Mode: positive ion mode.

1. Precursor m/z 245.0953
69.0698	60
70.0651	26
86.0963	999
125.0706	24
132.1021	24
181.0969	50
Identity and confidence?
Ion C10H17N2O3S+, likely [M+H]+ of C10H16N2O3S; structure open. Confidence 0.76. The spectrum may be mixed. tR 1.2 min. CE 50.
Possible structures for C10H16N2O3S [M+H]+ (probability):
Cyclo(L-Pro-OMet), C[S+]([O-])CCC1NC(=O)C2CCCN2C1=O 0.15
not listed 0.85
Peak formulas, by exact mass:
69.0698 C5H9+
86.0963 C5H12N+
181.0969 C9H13N2O2+ (CH4OS lost)

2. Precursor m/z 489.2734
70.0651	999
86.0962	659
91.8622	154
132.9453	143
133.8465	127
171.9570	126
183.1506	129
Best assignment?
Fragments with one fitting formula: 86.0962 C5H12N+, 70.0651 C4H8N+. Commonly read as 86.0962 (leucine or isoleucine immonium), 70.0651 (proline immonium), though other structures fit. No formula scored well. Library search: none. tR 1.2 min. CE 50.

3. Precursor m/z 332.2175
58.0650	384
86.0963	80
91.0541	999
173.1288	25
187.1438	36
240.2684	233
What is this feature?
Ion C15H30N3O5+, likely [M+H]+ of C15H29N3O5; structure open. A better scan would help confirm this. Confidence 0.92. The spectrum may be mixed. tR 1.2 min. CE 50.
Possible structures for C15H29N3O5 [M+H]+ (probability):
Ile-Thr-Val, CCC(C)C(N)C(=O)NC(C(=O)NC(C(=O)O)C(C)C)C(C)O 0.45
Leu-Thr-Val, CC(C)CC(N)C(=O)NC(C(=O)NC(C(=O)O)C(C)C)C(C)O 0.07
not listed 0.48
Peak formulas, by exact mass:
58.0650 C3H8N+
86.0963 C5H12N+
91.0541 C7H7+

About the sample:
Source: Escherichia coli
Instrument: Thermo Orbitrap Exploris 240
This injection: strain: clinical isolate; treatment: untreated growth control; material: culture supernatant; time: 4 h
Dataset: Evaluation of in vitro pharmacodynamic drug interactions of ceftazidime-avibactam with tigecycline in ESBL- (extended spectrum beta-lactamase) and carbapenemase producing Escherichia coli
